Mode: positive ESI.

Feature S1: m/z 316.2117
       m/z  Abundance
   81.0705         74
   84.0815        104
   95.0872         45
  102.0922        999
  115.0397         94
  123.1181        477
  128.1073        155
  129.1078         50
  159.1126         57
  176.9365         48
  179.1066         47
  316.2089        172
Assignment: Likely formula C16H29NO5 ([M+H]+, ion C16H30NO5+). Class: Fatty Acyls. Confidence 0.89. Retention 2.6 min.
Peak assignments: 128.1073 = C7H14NO+ (C9H16O4 lost); 123.1181 = C9H15+ (C7H15NO5 lost); 115.0397 = C5H7O3+; 102.0922 = C5H12NO+; 95.0872 = C7H11+; 84.0815 = C5H10N+; 81.0705 = C6H9+
Structure candidates for C16H29NO5 [M+H]+, most likely first: COC(=O)CCC(=O)OCCN1C(C)(C)CC(O)CC1(C)C 11%; CC1(C)CC(OC(=O)CCCC(=O)O)CC(C)(C)N1CCO (in silico) 3%; COC(=O)CCC(=O)OC1CC(C)(C)N(CCO)C(C)(C)C1 (in silico) 3%; none of these 83%

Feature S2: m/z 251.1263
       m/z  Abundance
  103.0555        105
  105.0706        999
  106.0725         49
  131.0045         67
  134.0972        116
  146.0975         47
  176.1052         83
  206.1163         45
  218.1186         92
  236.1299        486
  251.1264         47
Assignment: Small ions: 134.0972 C9H12N+. Formula: undetermined. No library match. Retention 1.1 min.

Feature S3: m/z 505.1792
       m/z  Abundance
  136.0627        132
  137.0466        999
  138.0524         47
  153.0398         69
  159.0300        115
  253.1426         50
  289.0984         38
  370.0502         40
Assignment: Tentative composition C20H25N8O8+. Class: Purine nucleosides. Confidence 0.70. Retention 0.5 min.
Peak assignments: 159.0300 = C6H7O5+; 153.0398 = C4H9O6+
Structure candidates for C10H12N4O4 [2M+H]+, most likely first: Deoxyinosine, O=c1[nH]cnc2c1ncn2C1CC(O)C(CO)O1 30%; none of these 70%

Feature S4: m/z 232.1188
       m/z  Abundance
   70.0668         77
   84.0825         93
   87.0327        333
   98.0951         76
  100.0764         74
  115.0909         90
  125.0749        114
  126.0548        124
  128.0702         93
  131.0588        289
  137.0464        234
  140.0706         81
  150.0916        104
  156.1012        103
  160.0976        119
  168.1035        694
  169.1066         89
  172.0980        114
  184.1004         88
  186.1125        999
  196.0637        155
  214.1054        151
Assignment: Tentatively CC(C)C(C(=O)O)N1CC(O)CC1C(=O)O (C10H17NO5, [M+H]+). Confidence 0.55. Retention 0.3 min.
Peak assignments: 186.1125 = C9H16NO3+ (CH2O2 lost); 172.0980 = C8H14NO3+ (C2H4O2 lost); 168.1035 = C9H14NO2+ (CH2O2 + H2O lost); 160.0976 = C7H14NO3+ (C3H4O2 lost); 150.0916 = C9H12NO+ (CH6O4 lost); 140.0706 = C7H10NO2+ (C3H8O3 lost); 137.0464 = C4H9O5+ (C6H9N lost); 126.0548 = C6H8NO2+ (C4H10O3 lost); 100.0764 = C5H10NO+ (C5H8O4 lost); 84.0825 = C5H10N+ (C5H8O5 lost); 70.0668 = C4H8N+ (C6H10O5 lost)
Structure candidates for C10H17NO5 [M+H]+, most likely first: CC(C)C(C(=O)O)N1CC(O)CC1C(=O)O 55%; O=C(O)C1CCCN2C(CO)C(O)C(O)C12 4%; O=C(O)CCCCN1CC(=O)C(O)C1CO 3%; none of these 38%

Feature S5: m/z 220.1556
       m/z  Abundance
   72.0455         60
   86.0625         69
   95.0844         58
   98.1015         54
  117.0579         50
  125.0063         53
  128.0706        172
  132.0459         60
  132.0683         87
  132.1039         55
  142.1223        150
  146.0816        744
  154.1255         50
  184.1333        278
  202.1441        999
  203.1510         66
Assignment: Tentatively Miglustat, CCCCN1CC(O)C(O)C(O)C1CO (C10H21NO4, [M+H]+). Confidence 0.51. Retention 0.6 min.
Peak assignments: 202.1441 = C10H20NO3+ (H2O lost); 184.1333 = C10H18NO2+ (2 H2O lost); 146.0816 = C6H12NO3+ (C4H10O lost); 132.1039 = C6H14NO2+ (C4H8O2 lost); 72.0455 = C3H6NO+ (C7H16O3 lost)
Structure candidates for C10H21NO4 [M+H]+, most likely first: Miglustat, CCCCN1CC(O)C(O)C(O)C1CO 51%; CCCCCN1CC(O)C(O)C(O)C1O (in silico) 4%; none of these 45%

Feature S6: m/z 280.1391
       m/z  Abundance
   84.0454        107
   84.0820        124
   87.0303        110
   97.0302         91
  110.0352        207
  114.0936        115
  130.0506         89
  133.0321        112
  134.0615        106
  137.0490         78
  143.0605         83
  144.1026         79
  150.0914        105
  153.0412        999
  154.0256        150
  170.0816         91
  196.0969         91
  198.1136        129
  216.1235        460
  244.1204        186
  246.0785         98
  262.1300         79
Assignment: Tentative composition C11H22NO7+. Class: Carboxylic acids and derivatives. Confidence 0.70. Retention 0.3 min.
Peak assignments: 262.1300 = C11H20NO6+ (H2O lost); 244.1204 = C11H18NO5+ (2 H2O lost); 216.1235 = C10H18NO4+ (CH2O2 + H2O lost); 198.1136 = C10H16NO3+ (CH6O4 lost); 196.0969 = C10H14NO3+ (CH8O4 lost); 170.0816 = C8H12NO3+ (C3H10O4 lost); 153.0412 = C4H9O6+ (C7H13NO lost); 150.0914 = C9H12NO+ (C2H10O6 lost); 144.1026 = C7H14NO2+ (C4H8O5 lost); 134.0615 = C8H8NO+ (C3H14O6 lost); 130.0506 = C5H8NO3+ (C6H14O4 lost); 97.0302 = C5H5O2+ (C6H17NO5 lost); 84.0820 = C5H10N+ (C6H12O7 lost); 84.0454 = C4H6NO+ (C7H16O6 lost)
Structure candidates for C11H21NO7 [M+H]+, most likely first: CC(C)C(NCC(=O)C(O)C(O)C(O)CO)C(=O)O 9%; N-(1-Deoxy-1-fructosyl)valine, CC(C)C(NCC1(O)OC(CO)C(O)C1O)C(=O)O 8%; CC(C)C(NC(C=O)C(O)C(O)C(O)CO)C(=O)O 6%; none of these 77%

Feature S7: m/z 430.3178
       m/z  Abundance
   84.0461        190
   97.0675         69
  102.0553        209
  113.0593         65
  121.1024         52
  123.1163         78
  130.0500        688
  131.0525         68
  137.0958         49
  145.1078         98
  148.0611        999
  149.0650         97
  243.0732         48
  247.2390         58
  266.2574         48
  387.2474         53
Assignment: [M+H]+ of C23H43NO6; a weak lead is 2-(12-hydroxyoctadecanoylamino)pentanedioic acid, CCCCCCC(O)CCCCCCCCCCC(=O)NC(CCC(=O)O)C(=O)O or something close to it. Confidence 0.53. Retention 6.2 min.
Peak assignments: 148.0611 = C5H10NO4+; 137.0958 = C9H13O+; 130.0500 = C5H8NO3+; 121.1024 = C9H13+; 113.0593 = C6H9O2+; 102.0553 = C4H8NO2+; 84.0461 = C4H6NO+
Structure candidates for C23H43NO6 [M+H]+, most likely first: 2-(12-hydroxyoctadecanoylamino)pentanedioic acid, CCCCCCC(O)CCCCCCCCCCC(=O)NC(CCC(=O)O)C(=O)O 33%; 3-hydroxyoctadecanoyl glutamic acid, CCCCCCCCCCCCCCCC(O)CC(=O)NC(CCC(=O)O)C(=O)O (in silico) 6%; none of these 61%

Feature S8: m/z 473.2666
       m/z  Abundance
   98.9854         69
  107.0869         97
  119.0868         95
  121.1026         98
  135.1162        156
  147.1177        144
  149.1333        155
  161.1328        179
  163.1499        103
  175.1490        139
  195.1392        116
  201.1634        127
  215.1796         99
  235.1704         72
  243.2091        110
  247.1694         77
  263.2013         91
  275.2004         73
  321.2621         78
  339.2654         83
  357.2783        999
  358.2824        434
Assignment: Tentative composition C24H42O7P+. Some main peaks are unassigned, so the spectrum may be mixed. Retention 5.2 min.

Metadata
Species: Ceratotherium simum simum
MS platform: maXis
Study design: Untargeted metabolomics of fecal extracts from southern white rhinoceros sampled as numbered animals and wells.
Material: feces
Method: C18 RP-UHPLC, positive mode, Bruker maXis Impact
Extract: methanol
Project: SD Zoo - TheWilds - Maxis
